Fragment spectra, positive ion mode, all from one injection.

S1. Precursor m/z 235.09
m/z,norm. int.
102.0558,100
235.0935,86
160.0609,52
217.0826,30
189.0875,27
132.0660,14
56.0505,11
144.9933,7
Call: Fragments with one fitting formula: 56.0505 C3H6N+. No confident formula. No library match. tR 737 s.

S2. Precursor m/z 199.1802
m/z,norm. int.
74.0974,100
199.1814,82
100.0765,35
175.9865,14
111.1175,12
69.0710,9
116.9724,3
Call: Fragments with one fitting formula: 111.1175 C8H15+, 100.0765 C5H10NO+, 74.0974 C4H12N+, 69.0710 C5H9+. No confident formula. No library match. tR 738 s.

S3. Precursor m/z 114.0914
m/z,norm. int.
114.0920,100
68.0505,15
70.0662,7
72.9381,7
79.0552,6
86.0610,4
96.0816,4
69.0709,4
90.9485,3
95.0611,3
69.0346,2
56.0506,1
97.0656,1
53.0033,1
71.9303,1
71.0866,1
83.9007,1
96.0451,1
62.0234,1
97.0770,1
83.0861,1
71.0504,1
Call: Fragments with one fitting formula: 97.0656 C6H9O+, 96.0816 C6H10N+, 86.0610 C4H8NO+, 70.0662 C4H8N+, 69.0709 C5H9+, 69.0346 C4H5O+, 68.0505 C4H6N+. Commonly read as 70.0662 (proline immonium), though other structures fit. No confident formula. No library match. tR 739 s.

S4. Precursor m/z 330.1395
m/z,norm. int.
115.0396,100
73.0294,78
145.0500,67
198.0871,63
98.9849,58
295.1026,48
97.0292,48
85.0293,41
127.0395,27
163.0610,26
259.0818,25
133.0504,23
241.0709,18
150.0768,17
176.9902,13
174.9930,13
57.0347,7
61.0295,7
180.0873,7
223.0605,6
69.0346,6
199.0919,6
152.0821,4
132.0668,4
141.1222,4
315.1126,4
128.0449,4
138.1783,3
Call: Fragments with one fitting formula: 127.0395 C6H7O3+, 115.0396 C5H7O3+, 97.0292 C5H5O2+, 85.0293 C4H5O2+, 73.0294 C3H5O2+. No confident formula. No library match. tR 739 s.

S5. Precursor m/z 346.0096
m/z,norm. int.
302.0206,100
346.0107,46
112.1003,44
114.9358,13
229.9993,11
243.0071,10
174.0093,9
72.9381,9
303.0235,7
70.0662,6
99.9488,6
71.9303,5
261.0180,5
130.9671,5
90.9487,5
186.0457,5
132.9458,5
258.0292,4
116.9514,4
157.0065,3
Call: Reads as iron adduct ion (FeC10H14N2O8+). (p = 0.72). tR 740 s.

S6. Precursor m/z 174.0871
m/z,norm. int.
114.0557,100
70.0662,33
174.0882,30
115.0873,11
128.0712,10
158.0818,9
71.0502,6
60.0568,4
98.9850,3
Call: Fragments with one fitting formula: 128.0712 C6H10NO2+, 115.0873 C5H11N2O+, 114.0557 C5H8NO2+, 71.0502 C4H7O+, 70.0662 C4H8N+. Commonly read as 70.0662 (proline immonium), though other structures fit. No confident formula. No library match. tR 740 s.

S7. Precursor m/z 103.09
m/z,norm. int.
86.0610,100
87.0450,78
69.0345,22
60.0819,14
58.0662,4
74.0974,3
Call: No confident formula. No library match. tR 741 s.

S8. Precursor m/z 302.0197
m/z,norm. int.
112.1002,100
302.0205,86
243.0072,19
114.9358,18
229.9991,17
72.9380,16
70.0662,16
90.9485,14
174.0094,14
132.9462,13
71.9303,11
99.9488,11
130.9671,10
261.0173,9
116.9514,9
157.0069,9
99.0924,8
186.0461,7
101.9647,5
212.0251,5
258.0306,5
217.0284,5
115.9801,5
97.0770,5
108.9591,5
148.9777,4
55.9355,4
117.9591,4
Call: Fragments with one fitting formula: 99.0924 C5H11N2+, 70.0662 C4H8N+. Commonly read as 70.0662 (proline immonium), though other structures fit. No confident formula. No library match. tR 742 s.

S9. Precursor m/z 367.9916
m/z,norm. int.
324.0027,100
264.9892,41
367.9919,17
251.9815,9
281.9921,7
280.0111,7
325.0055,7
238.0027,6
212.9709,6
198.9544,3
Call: Reads as iron adduct ion (FeC9H14NO11+). (p = 0.80). tR 743 s.

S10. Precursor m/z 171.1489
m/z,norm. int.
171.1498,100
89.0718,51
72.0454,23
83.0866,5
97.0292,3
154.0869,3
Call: Fragments with one fitting formula: 89.0718 C3H9N2O+, 83.0866 C6H11+, 72.0454 C3H6NO+. No confident formula. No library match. tR 746 s.

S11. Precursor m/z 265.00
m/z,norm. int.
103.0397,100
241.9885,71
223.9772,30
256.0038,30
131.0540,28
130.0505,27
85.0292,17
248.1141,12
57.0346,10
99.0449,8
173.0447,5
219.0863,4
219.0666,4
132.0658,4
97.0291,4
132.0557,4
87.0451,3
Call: No confident formula. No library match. tR 746 s.

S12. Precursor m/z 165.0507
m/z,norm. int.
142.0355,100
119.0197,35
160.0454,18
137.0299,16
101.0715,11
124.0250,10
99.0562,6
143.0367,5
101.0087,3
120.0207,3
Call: Reads as magnesium adduct ion (MgC6H9N2O2+). (p = 0.94). tR 748 s.

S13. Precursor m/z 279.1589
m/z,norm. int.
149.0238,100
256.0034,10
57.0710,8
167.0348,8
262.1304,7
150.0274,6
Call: No confident formula. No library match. tR 748 s.

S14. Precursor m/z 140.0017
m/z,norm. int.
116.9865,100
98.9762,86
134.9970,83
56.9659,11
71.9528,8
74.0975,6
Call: Reads as inorganic or metal-containing ion. (p = 0.80). tR 749 s.

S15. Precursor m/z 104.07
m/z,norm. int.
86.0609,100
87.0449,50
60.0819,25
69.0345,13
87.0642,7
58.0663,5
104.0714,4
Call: Fragments with one fitting formula: 87.0449 C4H7O2+, 86.0609 C4H8NO+. No confident formula. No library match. tR 750 s.

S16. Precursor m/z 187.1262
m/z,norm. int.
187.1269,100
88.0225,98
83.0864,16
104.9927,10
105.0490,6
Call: Fragments with one fitting formula: 83.0864 C6H11+. No confident formula. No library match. tR 753 s.

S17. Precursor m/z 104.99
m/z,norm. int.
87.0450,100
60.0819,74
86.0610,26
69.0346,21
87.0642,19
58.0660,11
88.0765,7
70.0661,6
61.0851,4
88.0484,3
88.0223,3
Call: No confident formula. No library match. tR 755 s.

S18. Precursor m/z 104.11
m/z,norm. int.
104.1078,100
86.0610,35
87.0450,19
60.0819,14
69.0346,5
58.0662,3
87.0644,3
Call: No confident formula. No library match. tR 756 s.

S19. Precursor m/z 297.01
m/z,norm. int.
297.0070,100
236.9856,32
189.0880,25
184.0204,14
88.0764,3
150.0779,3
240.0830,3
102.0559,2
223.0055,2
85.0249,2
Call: Fragments with one fitting formula: 88.0764 C4H10NO+. No confident formula. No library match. tR 759 s.

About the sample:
Sample origin: Nocardioides_sp
Instrument: Q Exactive
Preparation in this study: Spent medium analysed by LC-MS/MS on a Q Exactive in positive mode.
Strain: URHA0020
Method: Q Exactive, positive mode, LC-MS/MS
Material: spent medium
Treatment: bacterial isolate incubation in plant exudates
Project: Avena isolates exudates uptake
Accession: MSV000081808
